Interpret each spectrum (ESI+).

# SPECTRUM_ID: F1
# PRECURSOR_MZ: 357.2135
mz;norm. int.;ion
357.2147;42;C16H29N4O5+ precursor
286.1746;4;
244.1345;7;C15H18NO2+
243.1563;10;
242.1501;100;C11H20N3O3+
227.1033;9;C10H15N2O4+
227.0666;3;
226.1181;9;C10H16N3O3+
214.1564;3;
211.1093;4;
209.0992;4;
208.0992;5;
185.1273;3;
183.1518;3;
166.0812;4;
131.1155;8;
116.0707;3;
86.0964;10;C5H12N+
ID: Ion formula probably C16H29N4O5+. This spectrum alone may not be enough to confirm it. (p = 0.63). Retention 1.4 min.

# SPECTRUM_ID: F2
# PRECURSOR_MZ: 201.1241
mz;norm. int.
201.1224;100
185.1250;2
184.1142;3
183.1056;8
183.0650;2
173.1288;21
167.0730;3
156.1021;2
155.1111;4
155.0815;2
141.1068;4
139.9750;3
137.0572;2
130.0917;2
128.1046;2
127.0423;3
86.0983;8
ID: Composition C9H17N2O3+; not identified further. A better scan would help confirm this. Retention 1.4 min.

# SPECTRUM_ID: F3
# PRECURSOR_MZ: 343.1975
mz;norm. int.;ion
343.1983;100;C15H27N4O5+ precursor
341.2194;13;
326.1732;35;C15H24N3O5+ (NH3 lost)
325.1838;12;C15H25N4O4+ (H2O lost)
309.1453;29;
267.1345;15;C13H19N2O4+ (C2H8N2O lost)
262.1417;9;
245.1335;15;
244.1645;17;C11H22N3O3+ (C4H5NO2 lost)
239.1387;19;C12H19N2O3+
229.1556;36;C11H21N2O3+
212.1039;11;C9H14N3O3+
184.1105;12;C13H14N+
171.1131;29;C8H15N2O2+
129.1053;11;
120.0713;9;
110.0715;11;C5H8N3+
86.0983;9;
ID: Ion formula probably C15H27N4O5+. A better scan would help confirm this. (p = 0.73). Retention 1.4 min.

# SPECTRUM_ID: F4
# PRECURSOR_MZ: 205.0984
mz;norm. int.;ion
205.0975;23;C11H13N2O2+ precursor
189.0763;12;
188.0722;100;C11H10NO2+ (NH3 lost)
188.0317;5;
170.0601;5;C11H8NO+ (H2O + NH3 lost)
159.0935;5;
147.0680;3;
146.0640;13;
144.0832;9;
ID: Likely Tryptophan, NC(Cc1c[nH]c2ccccc12)C(=O)O (C11H12N2O2, [M+H]+). (p = 0.83). Retention 1.4 min.
Structure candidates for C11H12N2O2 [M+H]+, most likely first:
- 83% Tryptophan, NC(Cc1c[nH]c2ccccc12)C(=O)O
- 17% none of these

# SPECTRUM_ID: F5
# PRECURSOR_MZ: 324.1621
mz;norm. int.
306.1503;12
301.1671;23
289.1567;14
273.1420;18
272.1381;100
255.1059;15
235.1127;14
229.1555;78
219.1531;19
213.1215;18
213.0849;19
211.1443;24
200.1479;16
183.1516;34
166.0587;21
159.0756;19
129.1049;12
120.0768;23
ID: Losses from the precursor: H2O to 306.1503. Retention 1.5 min.

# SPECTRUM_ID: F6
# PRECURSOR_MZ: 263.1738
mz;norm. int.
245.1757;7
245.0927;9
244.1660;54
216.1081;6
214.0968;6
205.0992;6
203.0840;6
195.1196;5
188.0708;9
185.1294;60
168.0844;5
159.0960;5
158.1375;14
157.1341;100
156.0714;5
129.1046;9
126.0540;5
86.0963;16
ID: Losses from the precursor: C6H6 to 185.1294. By mass alone: 86.0963 C5H12N+. Retention 1.5 min.

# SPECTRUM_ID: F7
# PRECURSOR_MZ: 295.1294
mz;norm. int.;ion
295.1283;100;C14H19N2O5+ precursor
293.1622;19;
293.1173;9;
285.1229;14;
278.1019;18;C14H16NO5+ (NH3 lost)
259.1122;9;
232.0956;14;C13H14NO3+ (CH5NO2 lost)
219.1657;15;
202.0839;19;
188.1085;10;C12H14NO+
187.1097;66;C13H15O+
167.0891;8;
166.0864;79;C9H12NO2+
130.0466;8;
120.0806;39;C8H10N+
110.0696;10;
103.0560;7;
86.0984;8;
ID: Tentatively Glutamylphenylalanine, NC(CCC(=O)NC(Cc1ccccc1)C(=O)O)C(=O)O (C14H18N2O5, [M+H]+). (p = 0.56). Retention 1.5 min.
Structure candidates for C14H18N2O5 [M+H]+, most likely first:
- 56% Glutamylphenylalanine, NC(CCC(=O)NC(Cc1ccccc1)C(=O)O)C(=O)O
- 44% none of these

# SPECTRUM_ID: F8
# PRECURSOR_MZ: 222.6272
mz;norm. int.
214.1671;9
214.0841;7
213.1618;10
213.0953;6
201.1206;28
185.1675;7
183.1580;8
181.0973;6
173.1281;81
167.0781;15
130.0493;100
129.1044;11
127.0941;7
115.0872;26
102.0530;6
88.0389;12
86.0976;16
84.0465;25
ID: No annotation. Retention 1.5 min.

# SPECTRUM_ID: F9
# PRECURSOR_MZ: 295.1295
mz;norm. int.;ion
295.1303;99;C14H19N2O5+ precursor
293.1598;34;
293.1139;12;
285.1234;10;
278.1045;8;C14H16NO5+ (NH3 lost)
247.1088;8;C13H15N2O3+ (CH4O2 lost)
232.0998;8;
219.1601;9;
202.0809;17;
188.1207;8;
187.1085;42;C8H15N2O3+
186.0909;12;C12H12NO+
167.0867;9;C13H11+
166.0864;100;C9H12NO2+
131.0483;6;C9H7O+
120.0811;36;C8H10N+
101.0710;6;C4H9N2O+
86.0965;10;C5H12N+
ID: Tentatively Glutamylphenylalanine, NC(CCC(=O)NC(Cc1ccccc1)C(=O)O)C(=O)O (C14H18N2O5, [M+H]+). Likely class: Carboxylic acids and derivatives. (p = 0.56). Retention 1.5 min.
Structure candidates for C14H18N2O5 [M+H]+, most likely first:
- 56% Glutamylphenylalanine, NC(CCC(=O)NC(Cc1ccccc1)C(=O)O)C(=O)O
- 44% none of these

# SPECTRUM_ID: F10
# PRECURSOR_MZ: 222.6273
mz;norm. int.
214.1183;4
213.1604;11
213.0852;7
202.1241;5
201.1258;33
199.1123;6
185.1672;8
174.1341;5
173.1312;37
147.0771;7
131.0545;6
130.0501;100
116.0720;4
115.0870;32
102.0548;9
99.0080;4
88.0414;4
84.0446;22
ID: Not annotated. Retention 1.5 min.

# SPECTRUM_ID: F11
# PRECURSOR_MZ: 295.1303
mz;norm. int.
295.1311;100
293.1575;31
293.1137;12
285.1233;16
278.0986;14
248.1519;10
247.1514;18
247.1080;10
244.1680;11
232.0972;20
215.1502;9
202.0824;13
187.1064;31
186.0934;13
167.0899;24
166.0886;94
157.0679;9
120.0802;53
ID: Ion formula probably C14H19N2O5+. Retention 1.5 min.

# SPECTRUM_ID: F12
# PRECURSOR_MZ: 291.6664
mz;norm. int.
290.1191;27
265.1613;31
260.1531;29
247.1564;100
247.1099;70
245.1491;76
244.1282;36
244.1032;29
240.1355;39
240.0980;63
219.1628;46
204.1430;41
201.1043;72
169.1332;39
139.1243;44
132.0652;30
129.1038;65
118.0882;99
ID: No confident match or formula. Retention 1.5 min.

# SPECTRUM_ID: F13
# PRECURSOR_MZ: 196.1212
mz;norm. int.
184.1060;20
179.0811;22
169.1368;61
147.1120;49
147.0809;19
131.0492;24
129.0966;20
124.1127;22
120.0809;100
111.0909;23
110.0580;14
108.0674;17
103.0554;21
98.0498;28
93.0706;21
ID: By mass alone: 124.1127 C8H14N+. Retention 1.5 min.

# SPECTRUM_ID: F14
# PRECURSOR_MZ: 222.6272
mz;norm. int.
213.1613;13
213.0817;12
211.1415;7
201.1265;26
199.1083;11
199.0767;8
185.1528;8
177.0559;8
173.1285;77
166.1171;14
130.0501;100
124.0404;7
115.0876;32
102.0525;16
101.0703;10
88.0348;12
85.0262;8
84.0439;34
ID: Not annotated. Retention 1.6 min.

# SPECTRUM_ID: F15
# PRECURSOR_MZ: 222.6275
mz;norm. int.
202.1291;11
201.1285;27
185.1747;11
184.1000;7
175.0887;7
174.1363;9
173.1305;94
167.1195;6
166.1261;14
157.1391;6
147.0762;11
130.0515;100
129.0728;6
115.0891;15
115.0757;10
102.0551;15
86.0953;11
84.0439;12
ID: Unassigned. Retention 1.6 min.

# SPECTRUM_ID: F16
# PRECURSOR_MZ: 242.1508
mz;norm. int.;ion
242.1517;55;C11H20N3O3+ precursor
229.1537;4;
226.1276;7;
226.1107;6;
225.1249;100;C11H17N2O3+ (NH3 lost)
225.0622;3;
219.0986;3;
198.1348;3;
197.1295;56;C10H17N2O2+ (CH3NO lost)
167.0680;3;
149.9874;3;
147.0758;3;
130.0558;3;
129.0747;3;
121.0643;3;
116.9947;3;
116.0735;3;
86.0953;3;
ID: [M+H]+ of C11H19N3O3; a weak lead is CC(C)CC1NC(=O)C(CCC(N)=O)NC1=O or something close to it. (p = 0.69). Retention 1.6 min.
Structure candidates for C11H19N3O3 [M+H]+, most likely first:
- 69% CC(C)CC1NC(=O)C(CCC(N)=O)NC1=O
- 31% none of these

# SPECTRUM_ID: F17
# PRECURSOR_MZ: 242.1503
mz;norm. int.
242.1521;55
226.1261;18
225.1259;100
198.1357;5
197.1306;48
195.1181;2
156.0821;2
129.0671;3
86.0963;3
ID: Ion formula probably C11H20N3O3+. A better scan would help confirm this. Retention 1.6 min.

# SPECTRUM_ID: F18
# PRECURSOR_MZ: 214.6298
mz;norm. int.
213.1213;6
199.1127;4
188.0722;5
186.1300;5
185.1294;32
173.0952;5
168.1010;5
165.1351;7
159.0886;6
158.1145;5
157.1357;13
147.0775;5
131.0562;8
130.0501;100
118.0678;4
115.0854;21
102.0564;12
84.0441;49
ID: No annotation. Retention 1.6 min.

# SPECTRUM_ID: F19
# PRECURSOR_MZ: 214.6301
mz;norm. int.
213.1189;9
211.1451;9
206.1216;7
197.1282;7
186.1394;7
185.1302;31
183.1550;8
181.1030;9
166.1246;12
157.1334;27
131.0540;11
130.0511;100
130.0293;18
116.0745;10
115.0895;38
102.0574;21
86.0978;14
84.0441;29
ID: Not annotated. Retention 1.6 min.

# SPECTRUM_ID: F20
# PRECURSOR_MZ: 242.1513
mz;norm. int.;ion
242.1520;37;C11H20N3O3+ precursor
226.1281;11;
225.1250;100;C11H17N2O3+ (NH3 lost)
197.1296;29;C10H17N2O2+ (CH3NO lost)
ID: [M+H]+ of C11H19N3O3; probably CC(C)CC1NC(=O)C(CCC(N)=O)NC1=O or a near isomer. Likely class: Carboxylic acids and derivatives. (p = 0.72). Retention 1.7 min.
Structure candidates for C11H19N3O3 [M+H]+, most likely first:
- 72% CC(C)CC1NC(=O)C(CCC(N)=O)NC1=O
- 28% none of these

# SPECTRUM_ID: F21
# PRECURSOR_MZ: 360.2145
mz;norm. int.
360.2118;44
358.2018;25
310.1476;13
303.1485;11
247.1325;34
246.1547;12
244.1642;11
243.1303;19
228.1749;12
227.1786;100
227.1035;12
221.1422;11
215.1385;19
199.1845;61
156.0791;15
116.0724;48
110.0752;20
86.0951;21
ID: Composition C16H30N3O6+; not identified further. A better scan would help confirm this. Retention 1.7 min.

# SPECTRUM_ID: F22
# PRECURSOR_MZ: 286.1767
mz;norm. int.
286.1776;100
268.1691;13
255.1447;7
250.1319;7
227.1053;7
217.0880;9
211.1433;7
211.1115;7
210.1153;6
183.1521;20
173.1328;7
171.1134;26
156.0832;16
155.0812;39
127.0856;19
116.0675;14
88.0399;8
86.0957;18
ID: Ion formula probably C13H24N3O4+. A better scan would help confirm this. Retention 1.7 min.

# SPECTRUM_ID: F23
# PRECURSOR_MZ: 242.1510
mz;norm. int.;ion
242.1497;35;C11H20N3O3+ precursor
229.1553;2;
226.1265;12;
225.1230;100;C11H17N2O3+ (NH3 lost)
225.0858;3;
198.1317;2;
197.1309;42;
116.0730;2;
ID: [M+H]+ of C11H19N3O3; probably CC(C)CC1NC(=O)C(CCC(N)=O)NC1=O or a near isomer. Likely class: Carboxylic acids and derivatives. (p = 0.72). Retention 1.7 min.
Structure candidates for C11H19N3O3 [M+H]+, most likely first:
- 72% CC(C)CC1NC(=O)C(CCC(N)=O)NC1=O
- 28% none of these

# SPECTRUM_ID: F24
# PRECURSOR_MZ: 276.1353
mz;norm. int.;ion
276.1358;29;
261.1124;3;
260.1145;15;
259.1072;100;C14H15N2O3+ (NH3 lost)
259.0684;5;
257.1552;3;
256.1742;3;
251.1349;3;
232.1192;5;
231.1141;44;C13H15N2O2+ (CH3NO lost)
216.1367;3;
188.0704;3;
186.0870;5;C7H12N3O3+ (C7H6 lost)
162.1094;3;
158.1018;3;
120.0833;16;
116.0758;3;
106.0546;5;
ID: [M+H]+ of C14H17N3O3; a weak lead is Cyclo(S-Phe-S-Gln), NC(=O)CCC1NC(=O)C(Cc2ccccc2)NC1=O or something close to it. (p = 0.62). Retention 1.7 min.
Structure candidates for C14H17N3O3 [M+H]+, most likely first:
- 62% Cyclo(S-Phe-S-Gln), NC(=O)CCC1NC(=O)C(Cc2ccccc2)NC1=O
- 38% none of these

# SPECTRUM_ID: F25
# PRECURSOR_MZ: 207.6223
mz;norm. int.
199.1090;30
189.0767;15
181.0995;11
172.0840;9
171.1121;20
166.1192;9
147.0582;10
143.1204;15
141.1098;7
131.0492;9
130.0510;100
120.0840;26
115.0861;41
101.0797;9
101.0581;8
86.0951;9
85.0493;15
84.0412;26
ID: Not annotated. Retention 1.7 min.

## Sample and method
Source: Staphylococcus haemolyticus
MS platform: maXis
Study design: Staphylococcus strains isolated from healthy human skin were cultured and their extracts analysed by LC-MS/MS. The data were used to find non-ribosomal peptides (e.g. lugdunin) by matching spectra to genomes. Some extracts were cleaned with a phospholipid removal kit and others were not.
Material: bacterial culture supernatant extract
Medium: Tryptic Soy Broth
Setting: healthy human skin isolate
Extract: methanol
Project: Staphylococcus healthy skin isolates
MassIVE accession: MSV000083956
